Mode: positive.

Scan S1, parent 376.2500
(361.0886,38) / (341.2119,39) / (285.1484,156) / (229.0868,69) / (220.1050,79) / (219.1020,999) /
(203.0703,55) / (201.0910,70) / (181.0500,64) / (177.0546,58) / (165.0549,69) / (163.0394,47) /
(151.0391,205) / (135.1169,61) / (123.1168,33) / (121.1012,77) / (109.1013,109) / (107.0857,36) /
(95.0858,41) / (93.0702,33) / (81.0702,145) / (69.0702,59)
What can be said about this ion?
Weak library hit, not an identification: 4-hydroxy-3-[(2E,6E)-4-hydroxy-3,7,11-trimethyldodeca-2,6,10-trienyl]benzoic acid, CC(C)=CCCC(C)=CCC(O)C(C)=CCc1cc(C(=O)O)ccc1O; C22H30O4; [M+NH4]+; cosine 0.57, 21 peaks. Low-mass fragments fit 135.1169 C10H15+, 121.1012 C9H13+, 109.1013 C8H13+, 81.0702 C6H9+, 69.0702 C5H9+. Observed at 9.8 min.

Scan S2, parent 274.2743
(274.2741,999) [precursor] / (268.9117,20) / (261.2764,12) / (260.1284,25) / (256.2628,22) [C16H34NO+] / (250.9388,18) /
(232.9285,52) / (210.9513,45) / (186.0552,13) / (140.1435,17) [C9H18N+] / (139.1357,176) / (135.0444,68) /
(126.0069,13) / (108.0096,10) / (106.0866,23) [C4H12NO2+] / (96.0808,25) [C6H10N+] / (88.0760,72) [C4H10NO+] / (87.9012,12) /
(84.9601,19) / (73.9516,9) / (70.0655,17) [C4H8N+]
Annotation?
Composition C16H36NO2+; not identified further. Observed at 9.9 min.
Possible structures (probability): Palmitic acid, CCCCCCCCCCCCCCCC(=O)O as [M+NH4]+ (0.30); Lauryldiethanolamine, CCCCCCCCCCCCN(CCO)CCO as [M+H]+ (0.05); Ethyl myristate, CCCCCCCCCCCCCC(=O)OCC as [M+NH4]+ (0.04); none of these (0.61)

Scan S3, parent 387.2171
(351.9259,49) / (351.1920,65) / (341.1317,273) / (327.1945,254) / (315.1585,93) [C19H23O4+] / (297.1483,242) [C19H21O3+] /
(267.1749,217) [C19H23O+] / (260.1333,56) / (246.0780,43) / (245.1177,75) [C15H17O3+] / (239.1801,53) [C18H23+] / (239.1441,62) [C17H19O+] /
(211.1466,65) / (190.9539,94) / (172.9429,104) / (171.1175,67) [C13H15+] / (167.0711,92) [C9H11O3+] / (154.9319,65) /
(150.9025,47) / (147.1162,42) [C11H15+] / (139.0392,999) [C7H7O3+] / (138.1788,45) / (133.1017,93) [C10H13+] / (121.1012,63) [C9H13+] /
(93.0702,67) [C7H9+] / (83.0494,627) [C5H7O+] / (80.9481,64) / (70.9304,45) / (59.0604,36) / (59.0492,40) [C3H7O+] /
(52.0317,40)
What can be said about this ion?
Tentatively Nordeoxyverrucosidin, COc1cc(=O)oc(C(C)=CC(C)=CC(C)=CC2(C)OC(C)C3(C)OC23)c1C or a related isomer (C23H30O5, [M+H]+). Observed at 9.9 min.
Possible structures for C23H30O5 [M+H]+ (probability): Nordeoxyverrucosidin, COc1cc(=O)oc(C(C)=CC(C)=CC(C)=CC2(C)OC(C)C3(C)OC23)c1C (0.40); COc1cc(=O)oc(C=CC=CC=CC(C)=CC2(C)OC(C)C(C)C2O)c1C (in silico) (0.03); none of these (0.57)

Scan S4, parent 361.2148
(361.2148,223) [precursor] / (349.8331,60) / (319.1550,78) / (307.8664,51) / (288.7227,53) / (277.1068,103) /
(247.8773,63) / (207.1038,106) / (189.1307,54) / (183.0670,75) / (140.0426,447) / (139.0393,999) [C7H7O3+] /
(119.0861,57) [C9H11+] / (83.0493,464) [C5H7O+] / (74.0816,47) / (68.9688,54) / (57.0341,47) [C3H5O+]
Which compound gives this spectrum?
Likely formula C20H34O3 ([M+K]+, ion C20H34KO3+). Another ion of the same compound would help confirm this. Observed at 10.0 min.

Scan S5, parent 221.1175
(221.1177,613) [precursor] / (203.1066,401) [C13H15O2+] / (178.1220,245) / (177.0909,224) [C11H13O2+] / (174.9856,38) / (171.0813,68) [C12H11O+] /
(163.0755,52) [C10H11O2+] / (163.0396,122) [C9H7O3+] / (162.0676,138) [C10H10O2+•] / (151.0753,30) / (145.0653,132) [C10H9O+] / (143.0859,50) [C11H11+] /
(137.0599,422) [C8H9O2+] / (135.0441,47) [C8H7O2+] / (119.0494,395) [C8H7O+] / (117.0699,33) / (116.1100,26) / (109.8539,30) /
(91.0541,61) [C7H7+] / (90.9768,999) / (85.9107,25) / (75.9240,30) / (75.0834,29) / (59.0497,36) /
(58.0656,356)
Identity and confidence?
Composition C13H17O3+; not identified further. Observed at 10.4 min.

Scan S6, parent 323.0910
(323.0917,999) [precursor] / (309.0714,15) / (308.0676,279) [C18H12O5+•] / (307.0595,102) [C18H11O5+] / (263.9677,7) / (206.9294,11) /
(191.1074,7) / (177.0910,75) / (165.0912,10) / (161.0965,14) / (151.0757,16) / (147.0808,72) /
(135.0811,10) / (133.0650,26) [C9H9O+] / (121.0647,9)
What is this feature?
Tentative composition C19H15O5+. Observed at 10.5 min.

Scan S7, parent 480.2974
(356.1932,46) / (355.1913,424) / (341.1711,45) / (340.1675,334) / (217.1232,41) [C14H17O2+] / (203.1074,33) /
(191.1069,68) [C12H15O2+] / (177.0914,136) [C11H13O2+] / (165.0913,161) [C10H13O2+] / (163.0759,49) [C10H11O2+] / (152.0788,46) / (151.0757,999) [C9H11O2+] /
(147.0809,95) [C10H11O+] / (137.0602,45) [C8H9O2+] / (136.0522,41) / (135.0808,29) / (133.0650,26) / (62.0606,78) [C2H8NO+]
Identity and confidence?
Tentative composition C26H42NO7+. This scan alone may not settle the call. Observed at 10.5 min.

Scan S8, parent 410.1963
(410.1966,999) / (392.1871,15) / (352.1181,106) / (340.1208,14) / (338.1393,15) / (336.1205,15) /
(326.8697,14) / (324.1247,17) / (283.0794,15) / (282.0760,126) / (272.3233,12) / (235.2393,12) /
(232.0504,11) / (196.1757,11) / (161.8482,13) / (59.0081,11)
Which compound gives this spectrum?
Formula candidates: C24H28NO5+ (48% of fragment height). Top candidate: [M+H]+ of C24H27NO5. If C24H28NO5+: fragment formulas: 392.1871 C24H26NO4+, 352.1181 C20H18NO5+, 338.1393 C20H20NO4+, 324.1247 C19H18NO4+, 282.0760 C16H12NO4+. Mass differences fit H2O to 392.1871. Observed at 10.5 min.

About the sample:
Acquired on: Q-Exactive plus
Sample: dose: concentration level 1; run type: standard; material: NIH standard mixture; method: MS1 resolution 35K, TOP4
Title: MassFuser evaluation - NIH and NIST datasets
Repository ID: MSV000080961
